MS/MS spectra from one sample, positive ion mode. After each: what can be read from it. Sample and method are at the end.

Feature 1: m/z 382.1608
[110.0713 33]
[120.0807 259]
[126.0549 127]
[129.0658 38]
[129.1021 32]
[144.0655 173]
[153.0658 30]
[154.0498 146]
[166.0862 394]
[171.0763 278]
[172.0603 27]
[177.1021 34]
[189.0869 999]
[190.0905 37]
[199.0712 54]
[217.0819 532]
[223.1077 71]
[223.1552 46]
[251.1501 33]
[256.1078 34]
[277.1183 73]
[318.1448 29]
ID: [M+H]+ of C17H23N3O7; probably Ser-Glu-Phe, NC(CO)C(=O)NC(CCC(=O)O)C(=O)NC(Cc1ccccc1)C(=O)O or a near isomer. Retention 1.5 min.
Annotated peaks: 120.0807 = C8H10N+; 126.0549 = C6H8NO2+; 144.0655 = C6H10NO3+; 154.0498 = C7H8NO3+; 166.0862 = C9H12NO2+; 171.0763 = C7H11N2O3+; 189.0869 = C7H13N2O4+ (loss of C10H11NO3); 199.0712 = C8H11N2O4+ (loss of C9H13NO3); 217.0819 = C8H13N2O5+ (loss of C9H11NO2); 223.1077 = C11H15N2O3+ (loss of C6H9NO4); 277.1183 = C14H17N2O4+ (loss of C3H7NO3)
Structure candidates for C17H23N3O7 [M+H]+, most likely first: Ser-Glu-Phe, NC(CO)C(=O)NC(CCC(=O)O)C(=O)NC(Cc1ccccc1)C(=O)O (73%); not listed (27%)

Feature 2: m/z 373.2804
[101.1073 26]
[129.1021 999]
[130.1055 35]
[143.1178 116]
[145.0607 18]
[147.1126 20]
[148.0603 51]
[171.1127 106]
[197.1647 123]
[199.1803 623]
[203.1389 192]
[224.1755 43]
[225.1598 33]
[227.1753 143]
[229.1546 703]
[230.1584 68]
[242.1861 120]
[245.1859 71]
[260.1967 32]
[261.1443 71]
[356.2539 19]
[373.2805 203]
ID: [M+H]+ of C18H36N4O4; a weak lead is Leu-Lys-Leu, CC(C)CC(N)C(=O)NC(CCCCN)C(=O)NC(CC(C)C)C(=O)O or something close to it. Retention 1.5 min.
Annotated peaks: 129.1021 = C6H13N2O+; 143.1178 = C7H15N2O+; 148.0603 = C5H10NO4+; 171.1127 = C8H15N2O2+; 197.1647 = C11H21N2O+ (loss of C7H16N2O3); 199.1803 = C11H23N2O+ (loss of C7H14N2O3); 203.1389 = C9H19N2O3+ (loss of C9H18N2O); 224.1755 = C12H22N3O+ (loss of C6H15NO3); 227.1753 = C12H23N2O2+ (loss of C6H14N2O2); 229.1546 = C11H21N2O3+ (loss of C7H16N2O); 242.1861 = C12H24N3O2+ (loss of C6H13NO2); 245.1859 = C12H25N2O3+ (loss of C6H12N2O); 373.2805 = precursor

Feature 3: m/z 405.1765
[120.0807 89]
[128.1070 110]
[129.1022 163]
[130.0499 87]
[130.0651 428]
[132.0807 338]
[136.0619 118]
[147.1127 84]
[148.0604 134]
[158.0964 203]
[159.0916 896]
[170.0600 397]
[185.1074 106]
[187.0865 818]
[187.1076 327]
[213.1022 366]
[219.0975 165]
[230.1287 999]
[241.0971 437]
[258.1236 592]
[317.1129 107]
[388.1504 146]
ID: [M+H]+ of C19H24N4O6; a weak lead is CC(N)C(=O)NC(Cc1c[nH]c2ccccc12)C(=O)NC(CCC(=O)O)C(=O)O or something close to it. Class: Polypeptides. Retention 1.5 min.
Annotated peaks: 120.0807 = C8H10N+; 128.1070 = C7H14NO+; 129.1022 = C6H13N2O+; 130.0499 = C5H8NO3+; 130.0651 = C9H8N+; 132.0807 = C9H10N+; 147.1127 = C6H15N2O2+; 148.0604 = C5H10NO4+; 158.0964 = C11H12N+; 159.0916 = C10H11N2+; 170.0600 = C11H8NO+; 185.1074 = C12H13N2+; 187.0865 = C11H11N2O+; 187.1076 = C8H15N2O3+; 213.1022 = C13H13N2O+ (loss of C6H12N2O5); 219.0975 = C8H15N2O5+ (loss of C11H10N2O); 230.1287 = C13H16N3O+ (loss of C6H9NO5); 241.0971 = C14H13N2O2+ (loss of C5H12N2O4); 258.1236 = C14H16N3O2+ (loss of C5H9NO4); 317.1129 = C16H17N2O5+ (loss of C3H8N2O); 388.1504 = C19H22N3O6+ (loss of NH3)
Structure candidates for C19H24N4O6 [M+H]+, most likely first: CC(NC(=O)C(N)Cc1c[nH]c2ccccc12)C(=O)NC(CCC(=O)O)C(=O)O (30%); CC(N)C(=O)NC(Cc1c[nH]c2ccccc12)C(=O)NC(CCC(=O)O)C(=O)O (22%); not listed (48%)

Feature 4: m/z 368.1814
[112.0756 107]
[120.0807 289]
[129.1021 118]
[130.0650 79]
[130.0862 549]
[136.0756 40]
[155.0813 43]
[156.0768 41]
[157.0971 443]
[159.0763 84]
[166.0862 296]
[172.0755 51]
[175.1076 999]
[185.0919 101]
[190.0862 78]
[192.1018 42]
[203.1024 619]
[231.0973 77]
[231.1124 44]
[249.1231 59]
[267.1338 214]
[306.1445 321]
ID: [M+H]+ of C17H25N3O6; a weak lead is Thr-Thr-Phe, CC(O)C(N)C(=O)NC(C(=O)NC(Cc1ccccc1)C(=O)O)C(C)O or something close to it. Retention 1.6 min.
Annotated peaks: 112.0756 = C6H10NO+; 120.0807 = C8H10N+; 129.1021 = C6H13N2O+; 130.0650 = C9H8N+; 130.0862 = C6H12NO2+; 136.0756 = C8H10NO+; 155.0813 = C7H11N2O2+; 156.0768 = C6H10N3O2+; 157.0971 = C7H13N2O2+; 159.0763 = C6H11N2O3+; 166.0862 = C9H12NO2+; 172.0755 = C11H10NO+ (loss of C6H16N2O5); 175.1076 = C7H15N2O3+ (loss of C10H11NO3); 185.0919 = C8H13N2O3+ (loss of C9H13NO3); 190.0862 = C11H12NO2+ (loss of C6H14N2O4); 192.1018 = C11H14NO2+ (loss of C6H12N2O4); 203.1024 = C8H15N2O4+ (loss of C9H11NO2); 231.0973 = C9H15N2O5+ (loss of C8H11NO); 231.1124 = C13H15N2O2+ (loss of C4H11NO4); 249.1231 = C13H17N2O3+ (loss of C4H9NO3); 267.1338 = C13H19N2O4+ (loss of C4H7NO2); 306.1445 = C15H20N3O4+ (loss of C2H6O2)
Structure candidates for C17H25N3O6 [M+H]+, most likely first: Thr-Thr-Phe, CC(O)C(N)C(=O)NC(C(=O)NC(Cc1ccccc1)C(=O)O)C(C)O (61%); not listed (39%)

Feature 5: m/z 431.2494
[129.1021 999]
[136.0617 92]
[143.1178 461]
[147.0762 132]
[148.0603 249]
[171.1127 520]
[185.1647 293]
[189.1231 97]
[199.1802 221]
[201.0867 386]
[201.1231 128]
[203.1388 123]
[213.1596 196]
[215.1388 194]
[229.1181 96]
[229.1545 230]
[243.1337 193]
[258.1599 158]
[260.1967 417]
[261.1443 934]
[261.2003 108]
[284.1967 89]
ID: Likely formula C19H34N4O7 ([M+H]+, ion C19H35N4O7+). Retention 1.6 min.
Annotated peaks: 129.1021 = C6H13N2O+; 143.1178 = C7H15N2O+; 147.0762 = C5H11N2O3+; 148.0603 = C5H10NO4+; 171.1127 = C8H15N2O2+; 185.1647 = C10H21N2O+; 189.1231 = C8H17N2O3+; 199.1802 = C11H23N2O+; 201.0867 = C8H13N2O4+; 201.1231 = C9H17N2O3+; 203.1388 = C9H19N2O3+; 213.1596 = C11H21N2O2+; 215.1388 = C10H19N2O3+; 229.1181 = C10H17N2O4+; 229.1545 = C11H21N2O3+; 243.1337 = C11H19N2O4+ (loss of C8H16N2O3); 260.1967 = C12H26N3O3+ (loss of C7H9NO4); 261.1443 = C11H21N2O5+ (loss of C8H14N2O2); 284.1967 = C14H26N3O3+ (loss of C5H9NO4)

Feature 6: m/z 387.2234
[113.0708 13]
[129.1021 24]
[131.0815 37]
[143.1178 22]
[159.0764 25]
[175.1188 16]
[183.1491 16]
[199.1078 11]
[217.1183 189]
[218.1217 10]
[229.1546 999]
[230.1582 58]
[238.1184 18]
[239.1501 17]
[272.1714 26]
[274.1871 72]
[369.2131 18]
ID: Likely formula C17H30N4O6 ([M+H]+, ion C17H31N4O6+). Retention 1.6 min.
Annotated peaks: 217.1183 = C9H17N2O4+ (loss of C8H14N2O2); 229.1546 = C11H21N2O3+ (loss of C6H10N2O3)

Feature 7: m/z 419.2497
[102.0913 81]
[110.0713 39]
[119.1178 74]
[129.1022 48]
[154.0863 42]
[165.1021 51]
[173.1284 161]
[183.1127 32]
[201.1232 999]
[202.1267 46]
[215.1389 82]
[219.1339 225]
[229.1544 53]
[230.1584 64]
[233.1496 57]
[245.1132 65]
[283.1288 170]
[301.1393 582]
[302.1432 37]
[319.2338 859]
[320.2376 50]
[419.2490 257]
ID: Tentatively bisucaberin B, NCCCCCN(O)C(=O)CCC(=O)NCCCCCN(O)C(=O)CCC(=O)O (C18H34N4O7, [M+H]+). Class: Fatty Acyls. Retention 1.6 min.
Annotated peaks: 102.0913 = C5H12NO+; 119.1178 = C5H15N2O+; 129.1022 = C6H13N2O+; 154.0863 = C8H12NO2+; 165.1021 = C9H13N2O+; 173.1284 = C8H17N2O2+; 201.1232 = C9H17N2O3+; 215.1389 = C10H19N2O3+; 219.1339 = C9H19N2O4+; 229.1544 = C11H21N2O3+ (loss of C7H14N2O4); 233.1496 = C10H21N2O4+ (loss of C8H14N2O3); 245.1132 = C10H17N2O5+ (loss of C8H18N2O2); 301.1393 = C13H21N2O6+ (loss of C5H14N2O); 319.2338 = C14H31N4O4+ (loss of C4H4O3); 419.2490 = precursor
Structure candidates for C18H34N4O7 [M+H]+, most likely first: bisucaberin B, NCCCCCN(O)C(=O)CCC(=O)NCCCCCN(O)C(=O)CCC(=O)O (58%); not listed (42%)

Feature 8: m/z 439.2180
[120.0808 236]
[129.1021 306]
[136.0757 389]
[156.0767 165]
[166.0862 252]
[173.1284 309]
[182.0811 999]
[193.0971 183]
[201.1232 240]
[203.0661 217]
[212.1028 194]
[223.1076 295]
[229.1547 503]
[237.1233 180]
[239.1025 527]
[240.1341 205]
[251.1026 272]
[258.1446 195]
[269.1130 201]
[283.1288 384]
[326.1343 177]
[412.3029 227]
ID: Ion formula probably C20H31N4O7+. Retention 1.6 min.
Annotated peaks: 120.0808 = C8H10N+; 129.1021 = C6H13N2O+; 136.0757 = C8H10NO+; 156.0767 = C6H10N3O2+; 166.0862 = C9H12NO2+; 173.1284 = C8H17N2O2+; 182.0811 = C9H12NO3+; 193.0971 = C10H13N2O2+; 201.1232 = C9H17N2O3+; 203.0661 = C7H11N2O5+; 212.1028 = C9H14N3O3+; 223.1076 = C11H15N2O3+; 229.1547 = C11H21N2O3+; 237.1233 = C12H17N2O3+; 239.1025 = C11H15N2O4+; 240.1341 = C11H18N3O3+ (loss of C9H13NO4); 251.1026 = C12H15N2O4+ (loss of C8H16N2O3); 258.1446 = C11H20N3O4+ (loss of C9H11NO3); 269.1130 = C12H17N2O5+ (loss of C8H14N2O2); 283.1288 = C13H19N2O5+ (loss of C7H12N2O2); 326.1343 = C14H20N3O6+ (loss of C6H11NO)

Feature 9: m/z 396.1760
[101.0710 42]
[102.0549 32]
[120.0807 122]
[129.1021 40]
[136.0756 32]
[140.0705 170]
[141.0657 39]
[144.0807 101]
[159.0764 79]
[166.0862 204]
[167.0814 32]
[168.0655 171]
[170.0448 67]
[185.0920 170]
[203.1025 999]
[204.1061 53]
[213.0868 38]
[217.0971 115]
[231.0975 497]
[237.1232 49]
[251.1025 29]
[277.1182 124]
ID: [M+H]+ of C18H25N3O7; a weak lead is Thr-Glu-Phe, CC(O)C(N)C(=O)NC(CCC(=O)O)C(=O)NC(Cc1ccccc1)C(=O)O or something close to it. Retention 1.7 min.
Annotated peaks: 101.0710 = C4H9N2O+; 120.0807 = C8H10N+; 140.0705 = C7H10NO2+; 144.0807 = C10H10N+; 159.0764 = C6H11N2O3+; 166.0862 = C9H12NO2+; 168.0655 = C8H10NO3+; 170.0448 = C7H8NO4+; 185.0920 = C8H13N2O3+; 203.1025 = C8H15N2O4+ (loss of C10H11NO3); 217.0971 = C12H13N2O2+ (loss of C6H13NO5); 231.0975 = C9H15N2O5+ (loss of C9H11NO2); 237.1232 = C12H17N2O3+ (loss of C6H9NO4); 277.1182 = C14H17N2O4+ (loss of C4H9NO3)
Structure candidates for C18H25N3O7 [M+H]+, most likely first: Thr-Glu-Phe, CC(O)C(N)C(=O)NC(CCC(=O)O)C(=O)NC(Cc1ccccc1)C(=O)O (63%); Glu-Thr-Phe, CC(O)C(NC(=O)C(N)CCC(=O)O)C(=O)NC(Cc1ccccc1)C(=O)O (7%); not listed (30%)

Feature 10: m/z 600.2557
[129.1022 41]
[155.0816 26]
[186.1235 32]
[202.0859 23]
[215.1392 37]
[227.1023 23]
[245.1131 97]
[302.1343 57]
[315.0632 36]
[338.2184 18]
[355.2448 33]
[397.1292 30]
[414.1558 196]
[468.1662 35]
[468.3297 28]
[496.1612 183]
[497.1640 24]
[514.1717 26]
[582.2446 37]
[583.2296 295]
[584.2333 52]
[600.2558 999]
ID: Candidate ion formulas, none certain: C30H38N3O10+ 0.60. Under C30H38N3O10+: peaks explained: 583.2296 C30H35N2O10+, 582.2446 C30H36N3O9+, 514.1717 C26H28NO10+, 496.1612 C26H26NO9+, 468.1662 C25H26NO8+, 414.1558 C22H24NO7+, 397.1292 C22H21O7+, 302.1343 C12H20N3O6+, 245.1131 C10H17N2O5+, 227.1023 C10H15N2O4+, 215.1392 C10H19N2O3+, 202.0859 C12H12NO2+, 186.1235 C8H16N3O2+, 155.0816 C7H11N2O2+, 129.1022 C6H13N2O+. Mass differences fit NH3 to 583.2296, H2O to 582.2446. Retention 1.7 min.

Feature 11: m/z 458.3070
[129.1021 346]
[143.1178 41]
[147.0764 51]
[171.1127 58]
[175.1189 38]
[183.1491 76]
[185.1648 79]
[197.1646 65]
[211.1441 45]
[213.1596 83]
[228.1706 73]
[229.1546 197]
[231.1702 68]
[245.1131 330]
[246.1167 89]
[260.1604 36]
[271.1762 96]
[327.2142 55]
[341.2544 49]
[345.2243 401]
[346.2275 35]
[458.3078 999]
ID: Small ions: 147.0764 C5H11N2O3+. Retention 1.7 min.

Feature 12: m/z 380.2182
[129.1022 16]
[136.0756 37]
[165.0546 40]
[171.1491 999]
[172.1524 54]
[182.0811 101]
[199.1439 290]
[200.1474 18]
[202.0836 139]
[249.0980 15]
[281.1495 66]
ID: [M+H]+ of C19H29N3O5; a weak lead is Val-Val-Tyr, CC(C)C(N)C(=O)NC(C(=O)NC(Cc1ccc(O)cc1)C(=O)O)C(C)C or something close to it. Retention 1.7 min.
Annotated peaks: 171.1491 = C9H19N2O+; 182.0811 = C9H12NO3+ (loss of C10H18N2O2); 199.1439 = C10H19N2O2+ (loss of C9H11NO3); 281.1495 = C14H21N2O4+ (loss of C5H9NO)
Structure candidates for C19H29N3O5 [M+H]+, most likely first: Val-Val-Tyr, CC(C)C(N)C(=O)NC(C(=O)NC(Cc1ccc(O)cc1)C(=O)O)C(C)C (67%); not listed (33%)

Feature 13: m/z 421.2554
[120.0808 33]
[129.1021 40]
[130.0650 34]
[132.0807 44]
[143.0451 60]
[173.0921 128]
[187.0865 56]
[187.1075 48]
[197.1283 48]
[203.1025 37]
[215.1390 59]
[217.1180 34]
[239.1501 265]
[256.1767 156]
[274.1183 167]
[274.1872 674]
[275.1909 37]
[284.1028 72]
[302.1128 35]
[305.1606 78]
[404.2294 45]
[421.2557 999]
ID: Likely formula C20H32N6O4 ([M+H]+, ion C20H33N6O4+). This scan alone may not settle the call. Retention 1.7 min.
Annotated peaks: 120.0808 = C8H10N+; 129.1021 = C6H13N2O+; 130.0650 = C9H8N+; 132.0807 = C9H10N+; 143.0451 = C5H7N2O3+; 173.0921 = C7H13N2O3+; 187.0865 = C11H11N2O+; 187.1075 = C8H15N2O3+; 197.1283 = C10H17N2O2+; 203.1025 = C8H15N2O4+; 215.1390 = C10H19N2O3+; 217.1180 = C9H17N2O4+; 239.1501 = C11H19N4O2+ (loss of C9H14N2O2); 256.1767 = C11H22N5O2+ (loss of C9H11NO2); 274.1183 = C14H16N3O3+ (loss of C6H17N3O); 274.1872 = C11H24N5O3+ (loss of C9H9NO); 305.1606 = C15H21N4O3+ (loss of C5H12N2O); 404.2294 = C20H30N5O4+ (loss of NH3); 421.2557 = precursor
Structure candidates for C20H32N6O4 [M+H]+, most likely first: Arg-Val-Phe, CC(C)C(NC(=O)C(N)CCCN=C(N)N)C(=O)NC(Cc1ccccc1)C(=O)O (21%); not listed (79%)

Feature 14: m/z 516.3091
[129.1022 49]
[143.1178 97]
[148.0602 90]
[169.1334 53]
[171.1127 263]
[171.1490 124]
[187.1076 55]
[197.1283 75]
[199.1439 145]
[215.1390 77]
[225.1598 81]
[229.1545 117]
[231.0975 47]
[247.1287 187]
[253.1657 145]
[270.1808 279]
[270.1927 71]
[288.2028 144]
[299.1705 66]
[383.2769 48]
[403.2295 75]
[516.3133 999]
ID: Candidate ion formulas, none certain: C25H46N3O6S+ 0.27. Retention 1.7 min.

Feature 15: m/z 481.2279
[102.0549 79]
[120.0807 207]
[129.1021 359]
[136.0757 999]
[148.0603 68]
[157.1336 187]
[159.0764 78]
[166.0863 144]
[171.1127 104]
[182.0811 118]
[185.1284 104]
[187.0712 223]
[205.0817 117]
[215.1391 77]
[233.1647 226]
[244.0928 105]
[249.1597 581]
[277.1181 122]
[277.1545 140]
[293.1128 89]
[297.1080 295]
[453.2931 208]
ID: Small ions: 159.0764 C6H11N2O3+, 157.1336 C8H17N2O+, 120.0807 C8H10N+, 102.0549 C4H8NO2+. Often a marker: 120.0807 (phenylalanine immonium); isomers are possible. Retention 1.8 min.

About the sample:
Species: Streptomyces sp.
Instrument: Q Exactive
Study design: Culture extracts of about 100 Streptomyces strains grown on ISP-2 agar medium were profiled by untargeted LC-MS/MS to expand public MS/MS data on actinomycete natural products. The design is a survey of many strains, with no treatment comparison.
Medium: ISP-2 agar
Extract: methanol
Method: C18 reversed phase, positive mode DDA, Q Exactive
Time: 14 days
Material: culture extract
Study: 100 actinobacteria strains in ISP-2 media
